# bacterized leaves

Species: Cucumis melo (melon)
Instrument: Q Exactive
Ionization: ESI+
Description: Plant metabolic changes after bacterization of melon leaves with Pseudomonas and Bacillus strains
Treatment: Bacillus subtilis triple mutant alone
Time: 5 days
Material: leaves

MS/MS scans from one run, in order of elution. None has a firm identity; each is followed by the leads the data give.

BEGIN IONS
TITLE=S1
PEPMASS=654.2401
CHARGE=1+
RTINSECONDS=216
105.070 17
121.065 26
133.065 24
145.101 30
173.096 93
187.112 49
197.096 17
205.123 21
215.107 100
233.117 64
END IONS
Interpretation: Formula candidates: C30H40NO15+ (100% of fragment height). Top candidate: [M+NH4]+ of C30H36O15. If C30H40NO15+: fragments: 233.117 C14H17O3+, 215.107 C14H15O2+, 205.123 C13H17O2+, 197.096 C14H13O+, 187.112 C13H15O+, 173.096 C12H13O+, 145.101 C11H13+, 133.065 C9H9O+, 121.065 C8H9O+, 105.070 C8H9+.

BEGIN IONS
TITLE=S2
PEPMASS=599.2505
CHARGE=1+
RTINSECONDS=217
138.055 13 C7H8NO2+
162.055 41 C9H8NO2+
257.128 20 C15H17N2O2+
271.108 14 C15H15N2O3+
272.116 56 C15H16N2O3+•
285.123 88 C16H17N2O3+
303.134 100 C16H19N2O4+
313.117 13 C14H19NO7+•
438.205 18
599.250 90 C33H35N4O7+ precursor
END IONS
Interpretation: Ion C33H35N4O7+, likely [M+H]+ of C33H34N4O7; structure open. Likely class: Tetrapyrroles and derivatives. Confidence 0.86.
Chance of each structure for C33H34N4O7 [M+H]+: C=CC1=C(C)C(=Cc2[nH]c(C=C3N=C(C=C4NC(=O)C(C)=C4C4CO4)C(C)=C3CCC(=O)O)c(CCC(=O)O)c2C)NC1=O (in silico) (0.06) | C=CC1=C(C)C(=Cc2[nH]c(C(=O)c3[nH]c(C=C4NC(=O)C(C)=C4CCC(=O)O)c(CCC(=O)O)c3C)c(C)c2C=C)NC1=O (0.03) | C=CC1=C(C)C(=Cc2[nH]c(C(=O)c3[nH]c(C=C4NC(=O)C(C)=C4C=C)c(C)c3CCC(=O)O)c(CCC(=O)O)c2C)NC1=O (0.03) | not listed (0.88)

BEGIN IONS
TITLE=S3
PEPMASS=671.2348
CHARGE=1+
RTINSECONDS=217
188.035 8 C10H6NO3+
294.100 7
307.072 7 C17H11N2O4+
317.115 8 C16H17N2O5+
339.098 100 C18H15N2O5+
367.093 19 C19H15N2O6+
385.104 24 C19H17N2O7+
639.209 20 C34H31N4O9+ (loss of CH4O)
END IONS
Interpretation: Tentative composition C35H35N4O10+. Confidence 0.70.

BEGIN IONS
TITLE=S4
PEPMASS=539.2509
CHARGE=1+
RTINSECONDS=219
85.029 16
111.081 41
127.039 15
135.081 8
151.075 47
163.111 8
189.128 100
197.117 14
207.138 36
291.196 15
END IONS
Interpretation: Low-mass fragments fit 135.081 C9H11O+, 127.039 C6H7O3+, 111.081 C7H11O+, 85.029 C4H5O2+. Formula candidates: C27H39O11+ (95% of fragment height); C28H35N4O7+ (95% of fragment height).

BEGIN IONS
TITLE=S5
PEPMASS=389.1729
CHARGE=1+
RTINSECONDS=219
122.096 63 C8H12N+
150.092 12 C9H12NO+
172.039 22 C10H6NO2+
204.066 100 C11H10NO3+ (loss of C9H15NO3)
287.103 9 C15H15N2O4+ (loss of C5H10O2)
305.114 10 C15H17N2O5+ (loss of C5H8O)
311.139 18 C18H19N2O3+ (loss of C2H6O3)
339.135 39 C19H19N2O4+ (loss of CH6O2)
361.175 9 C19H25N2O5+ (loss of CO)
END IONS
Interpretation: Tentative composition C20H25N2O6+. Confidence 0.65.

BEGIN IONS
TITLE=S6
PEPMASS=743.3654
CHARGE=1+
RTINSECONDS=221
173.096 9 C12H13O+
215.106 4 C14H15O2+
233.117 4 C14H17O3+
351.142 26 C16H24NaO7+
683.342 100 C36H52NaO11+ (loss of C2H4O2)
743.364 54 C38H56NaO13+ precursor
END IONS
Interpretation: [M+Na]+ of C38H56O13; a weak lead is Cucurbitacin B 2-O-beta-D-glucoside, CC(=O)OC(C)(C)C=CC(=O)C(C)(O)C1C(O)CC2(C)C3CC=C4C(CC(OC5OC(CO)C(O)C(O)C5O)C(=O)C4(C)C)C3(C)C(=O)CC12C or something close to it. Likely class: Steroids and steroid derivatives. Confidence 0.57.
Chance of each structure for C38H56O13 [M+Na]+: Cucurbitacin B 2-O-beta-D-glucoside, CC(=O)OC(C)(C)C=CC(=O)C(C)(O)C1C(O)CC2(C)C3CC=C4C(CC(OC5OC(CO)C(O)C(O)C5O)C(=O)C4(C)C)C3(C)C(=O)CC12C (0.57) | not listed (0.43)

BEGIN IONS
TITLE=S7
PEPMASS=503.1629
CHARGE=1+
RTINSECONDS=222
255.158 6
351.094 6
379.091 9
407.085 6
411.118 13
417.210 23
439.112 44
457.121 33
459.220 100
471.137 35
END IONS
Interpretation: Mass differences fit CH4O to 471.137, C2H6O to 457.121.

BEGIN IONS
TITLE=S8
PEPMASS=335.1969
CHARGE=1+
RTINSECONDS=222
86.097 24 C5H12N+
120.081 100 C8H10N+
128.107 17 C7H14NO+
180.102 73 C10H14NO2+ (loss of C8H13NO2)
END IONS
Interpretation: [M+H]+ of C18H26N2O4; a weak lead is COC(=O)C(Cc1ccccc1)NC(=O)C(CC(C)C)NC(C)=O or something close to it. Confidence 0.63.
Chance of each structure for C18H26N2O4 [M+H]+: COC(=O)C(Cc1ccccc1)NC(=O)C(CC(C)C)NC(C)=O (0.63) | not listed (0.37)
